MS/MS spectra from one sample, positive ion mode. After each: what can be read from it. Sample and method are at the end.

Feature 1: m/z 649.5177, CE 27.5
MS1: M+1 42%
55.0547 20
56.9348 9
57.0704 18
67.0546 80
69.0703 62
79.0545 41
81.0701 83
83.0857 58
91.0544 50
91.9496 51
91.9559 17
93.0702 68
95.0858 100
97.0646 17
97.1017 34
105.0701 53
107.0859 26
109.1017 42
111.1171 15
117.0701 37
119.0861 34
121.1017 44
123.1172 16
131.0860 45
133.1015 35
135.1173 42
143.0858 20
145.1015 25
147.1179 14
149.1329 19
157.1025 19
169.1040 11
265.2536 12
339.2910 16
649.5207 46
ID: Likely formula C43H70O5 ([M+H-H2O]+, ion C43H69O4+). tR 19.5 min.
Fragment ions: 55.0547 C4H7+ | 57.0704 C4H9+ | 67.0546 C5H7+ | 69.0703 C5H9+ | 79.0545 C6H7+ | 81.0701 C6H9+ | 83.0857 C6H11+ | 91.0544 C7H7+ | 93.0702 C7H9+ | 95.0858 C7H11+ | 97.0646 C6H9O+ | 97.1017 C7H13+ | 105.0701 C8H9+ | 107.0859 C8H11+ | 109.1017 C8H13+ | 111.1171 C8H15+ | 117.0701 C9H9+ | 119.0861 C9H11+ | 121.1017 C9H13+ | 123.1172 C9H15+ | 131.0860 C10H11+ | 133.1015 C10H13+ | 135.1173 C10H15+ | 143.0858 C11H11+ | 145.1015 C11H13+ | 147.1179 C11H15+ | 149.1329 C11H17+ | 157.1025 C12H13+ | 265.2536 C18H33O+ | 339.2910 C21H39O3+ | 649.5207 C43H69O4+ (precursor)

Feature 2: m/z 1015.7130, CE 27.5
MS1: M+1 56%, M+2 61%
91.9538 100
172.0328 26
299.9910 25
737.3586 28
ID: Tentative composition C65H100KO6+. This ion alone may not settle the call. Some main peaks are unassigned, so the spectrum may be mixed. tR 19.5 min.

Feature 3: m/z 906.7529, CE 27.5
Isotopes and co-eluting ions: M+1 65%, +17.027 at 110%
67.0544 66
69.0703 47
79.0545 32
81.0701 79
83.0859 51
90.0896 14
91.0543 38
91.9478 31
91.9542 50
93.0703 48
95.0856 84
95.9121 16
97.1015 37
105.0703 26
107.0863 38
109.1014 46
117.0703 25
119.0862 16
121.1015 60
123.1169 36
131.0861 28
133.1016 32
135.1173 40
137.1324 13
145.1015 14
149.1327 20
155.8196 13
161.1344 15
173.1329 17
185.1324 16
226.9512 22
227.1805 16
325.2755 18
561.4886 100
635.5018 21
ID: Tentative composition C58H100NO6+. tR 19.6 min.
Fragment ions: 67.0544 C5H7+ | 69.0703 C5H9+ | 79.0545 C6H7+ | 81.0701 C6H9+ | 83.0859 C6H11+ | 91.0543 C7H7+ | 93.0703 C7H9+ | 95.0856 C7H11+ | 97.1015 C7H13+ | 105.0703 C8H9+ | 107.0863 C8H11+ | 109.1014 C8H13+ | 117.0703 C9H9+ | 119.0862 C9H11+ | 121.1015 C9H13+ | 123.1169 C9H15+ | 131.0861 C10H11+ | 133.1016 C10H13+ | 135.1173 C10H15+ | 137.1324 C10H17+ | 145.1015 C11H13+ | 149.1327 C11H17+ | 173.1329 C13H17+ | 185.1324 C14H17+ | 227.1805 C17H23+ | 325.2755 C20H37O3+ | 561.4886 C36H65O4+ | 635.5018 C42H67O4+

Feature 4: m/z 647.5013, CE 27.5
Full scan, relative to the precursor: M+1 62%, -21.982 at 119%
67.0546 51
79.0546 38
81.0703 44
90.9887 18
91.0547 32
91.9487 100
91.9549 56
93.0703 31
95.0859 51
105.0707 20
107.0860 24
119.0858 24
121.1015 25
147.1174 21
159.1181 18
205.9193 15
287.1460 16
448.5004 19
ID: Low-mass fragments fit 159.1181 C12H15+, 147.1174 C11H15+, 121.1015 C9H13+, 119.0858 C9H11+, 107.0860 C8H11+, 105.0707 C8H9+, 95.0859 C7H11+, 93.0703 C7H9+, 91.0547 C7H7+, 81.0703 C6H9+, 79.0546 C6H7+, 67.0546 C5H7+. tR 19.6 min.

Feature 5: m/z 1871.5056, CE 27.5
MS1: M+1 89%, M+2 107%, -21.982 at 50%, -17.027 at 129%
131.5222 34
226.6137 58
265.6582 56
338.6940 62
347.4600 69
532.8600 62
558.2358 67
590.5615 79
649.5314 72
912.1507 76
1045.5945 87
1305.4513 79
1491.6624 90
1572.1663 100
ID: The ion is C122H200NO12+. This ion alone may not settle the call. Some main peaks are unassigned, so the spectrum may be mixed. tR 19.6 min.

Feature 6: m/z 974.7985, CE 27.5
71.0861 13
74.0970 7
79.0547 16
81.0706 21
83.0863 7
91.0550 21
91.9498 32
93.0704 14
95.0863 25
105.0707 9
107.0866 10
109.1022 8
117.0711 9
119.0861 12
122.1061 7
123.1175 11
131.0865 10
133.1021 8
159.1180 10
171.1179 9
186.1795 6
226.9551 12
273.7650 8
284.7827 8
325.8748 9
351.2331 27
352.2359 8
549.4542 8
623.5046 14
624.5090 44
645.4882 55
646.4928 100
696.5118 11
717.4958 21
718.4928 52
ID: Low-mass fragments fit 171.1179 C13H15+, 159.1180 C12H15+, 133.1021 C10H13+, 131.0865 C10H11+, 123.1175 C9H15+, 119.0861 C9H11+, 117.0711 C9H9+, 109.1022 C8H13+, 107.0866 C8H11+, 105.0707 C8H9+, 95.0863 C7H11+, 93.0704 C7H9+, 91.0550 C7H7+, 83.0863 C6H11+, 81.0706 C6H9+, 79.0547 C6H7+, 74.0970 C4H12N+, 71.0861 C5H11+. The spectrum may be mixed. tR 19.6 min.

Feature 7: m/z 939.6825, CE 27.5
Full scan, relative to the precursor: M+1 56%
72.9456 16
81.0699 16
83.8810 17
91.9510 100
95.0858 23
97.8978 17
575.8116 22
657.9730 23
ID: The ion is C59H96KO6+. This ion alone may not settle the call. Some main peaks are unassigned, so the spectrum may be mixed. tR 19.6 min.

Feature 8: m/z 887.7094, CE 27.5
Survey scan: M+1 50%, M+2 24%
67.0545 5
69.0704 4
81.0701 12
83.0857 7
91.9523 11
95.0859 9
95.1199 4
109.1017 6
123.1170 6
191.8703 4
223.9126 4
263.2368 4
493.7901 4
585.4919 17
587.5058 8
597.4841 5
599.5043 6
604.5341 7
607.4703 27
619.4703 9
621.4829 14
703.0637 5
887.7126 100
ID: Likely formula C56H96O6 ([M+Na]+, ion C56H96NaO6+). tR 19.6 min.
Fragment ions: 67.0545 C5H7+ | 69.0704 C5H9+ | 81.0701 C6H9+ | 83.0857 C6H11+ | 95.0859 C7H11+ | 109.1017 C8H13+ | 123.1170 C9H15+ | 597.4841 C37H66NaO4+ | 621.4829 C39H66NaO4+ | 887.7126 C56H96NaO6+ (precursor)

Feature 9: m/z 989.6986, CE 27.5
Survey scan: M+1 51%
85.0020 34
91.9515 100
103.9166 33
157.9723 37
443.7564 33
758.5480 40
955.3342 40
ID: Tentative composition C63H98KO6+. This ion alone may not settle the call. Some main peaks are unassigned, so the spectrum may be mixed. tR 19.6 min.

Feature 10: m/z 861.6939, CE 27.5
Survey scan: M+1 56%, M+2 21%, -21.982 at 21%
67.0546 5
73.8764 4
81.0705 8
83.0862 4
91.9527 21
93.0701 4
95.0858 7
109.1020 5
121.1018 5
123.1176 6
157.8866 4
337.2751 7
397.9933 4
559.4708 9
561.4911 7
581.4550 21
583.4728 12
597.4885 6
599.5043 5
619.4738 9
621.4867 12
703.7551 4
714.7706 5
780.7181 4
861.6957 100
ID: The ion is C54H94NaO6+. tR 19.6 min.
Fragment ions: 67.0546 C5H7+ | 81.0705 C6H9+ | 83.0862 C6H11+ | 93.0701 C7H9+ | 95.0858 C7H11+ | 109.1020 C8H13+ | 121.1018 C9H13+ | 123.1176 C9H15+ | 619.4738 C39H64NaO4+ | 861.6957 C54H94NaO6+ (precursor)

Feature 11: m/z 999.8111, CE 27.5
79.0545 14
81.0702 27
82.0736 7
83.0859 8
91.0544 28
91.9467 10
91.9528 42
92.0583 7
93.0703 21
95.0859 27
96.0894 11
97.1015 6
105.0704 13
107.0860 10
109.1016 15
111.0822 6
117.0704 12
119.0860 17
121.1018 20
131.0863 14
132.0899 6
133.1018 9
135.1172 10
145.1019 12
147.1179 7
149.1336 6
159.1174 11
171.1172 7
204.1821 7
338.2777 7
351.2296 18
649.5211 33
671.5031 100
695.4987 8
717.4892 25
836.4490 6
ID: Tentative composition C64H107N2O6+. This ion alone may not settle the call. The spectrum may be mixed. tR 19.6 min.
Fragment ions: 79.0545 C6H7+ | 81.0702 C6H9+ | 83.0859 C6H11+ | 91.0544 C7H7+ | 93.0703 C7H9+ | 95.0859 C7H11+ | 97.1015 C7H13+ | 105.0704 C8H9+ | 107.0860 C8H11+ | 109.1016 C8H13+ | 111.0822 C7H11O+ | 117.0704 C9H9+ | 119.0860 C9H11+ | 121.1018 C9H13+ | 131.0863 C10H11+ | 133.1018 C10H13+ | 135.1172 C10H15+ | 145.1019 C11H13+ | 147.1179 C11H15+ | 149.1336 C11H17+ | 159.1174 C12H15+ | 171.1172 C13H15+ | 351.2296 C19H31N2O4+ | 695.4987 C42H67N2O6+ | 717.4892 C44H65N2O6+

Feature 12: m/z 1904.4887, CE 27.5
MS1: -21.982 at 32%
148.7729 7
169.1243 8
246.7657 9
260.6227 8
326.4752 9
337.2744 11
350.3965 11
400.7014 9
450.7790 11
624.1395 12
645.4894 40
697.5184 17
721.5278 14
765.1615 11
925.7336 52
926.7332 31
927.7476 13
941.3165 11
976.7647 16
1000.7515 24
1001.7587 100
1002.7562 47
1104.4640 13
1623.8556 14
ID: Tentative composition C124H200NaO12+. This ion alone may not settle the call. Some main peaks are unassigned, so the spectrum may be mixed. tR 19.6 min.

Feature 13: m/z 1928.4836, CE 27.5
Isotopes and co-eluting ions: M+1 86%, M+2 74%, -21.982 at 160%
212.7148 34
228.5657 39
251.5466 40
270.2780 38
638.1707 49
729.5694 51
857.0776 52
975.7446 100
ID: Tentative composition C126H200NaO12+. This ion alone may not settle the call. Some main peaks are unassigned, so the spectrum may be mixed. tR 19.6 min.

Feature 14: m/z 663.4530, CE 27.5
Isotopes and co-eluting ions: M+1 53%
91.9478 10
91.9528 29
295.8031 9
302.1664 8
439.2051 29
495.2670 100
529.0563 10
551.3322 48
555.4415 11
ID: [M+H]+ of C42H63O4P; best candidate, uncertain: Tris(2,4-di-tert-butylphenyl)phosphate, CC(C)(C)c1ccc(OP(=O)(Oc2ccc(C(C)(C)C)cc2C(C)(C)C)Oc2ccc(C(C)(C)C)cc2C(C)(C)C)c(C(C)(C)C)c1. tR 19.6 min.
Fragment ions: 439.2051 C26H32O4P+ | 495.2670 C30H40O4P+ | 551.3322 C34H48O4P+
Possible structures for C42H63O4P [M+H]+ (probability): Tris(2,4-di-tert-butylphenyl)phosphate, CC(C)(C)c1ccc(OP(=O)(Oc2ccc(C(C)(C)C)cc2C(C)(C)C)Oc2ccc(C(C)(C)C)cc2C(C)(C)C)c(C(C)(C)C)c1 (0.67) | tris(3,5-ditert-butylphenyl) phosphate, CC(C)(C)c1cc(OP(=O)(Oc2cc(C(C)(C)C)cc(C(C)(C)C)c2)Oc2cc(C(C)(C)C)cc(C(C)(C)C)c2)cc(C(C)(C)C)c1 (0.07) | other (0.26)

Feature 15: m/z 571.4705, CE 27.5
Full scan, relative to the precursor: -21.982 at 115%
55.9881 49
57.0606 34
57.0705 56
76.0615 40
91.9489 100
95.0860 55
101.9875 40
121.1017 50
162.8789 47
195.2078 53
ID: The ion is C35H64NaO4+. This ion alone may not settle the call. Some main peaks are unassigned, so the spectrum may be mixed. tR 19.7 min.

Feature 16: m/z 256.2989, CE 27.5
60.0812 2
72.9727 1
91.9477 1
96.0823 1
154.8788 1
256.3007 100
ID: The ion is C17H38N+. tR 19.7 min.

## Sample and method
Source: Mus musculus
Acquired on: Thermo Q Exactive Orbitrap
Medium: control diet
Treatment: dimethyl fumarate
Material: blood plasma
Sample metadata: diet: ctrl; sample source: Plasma
Dataset: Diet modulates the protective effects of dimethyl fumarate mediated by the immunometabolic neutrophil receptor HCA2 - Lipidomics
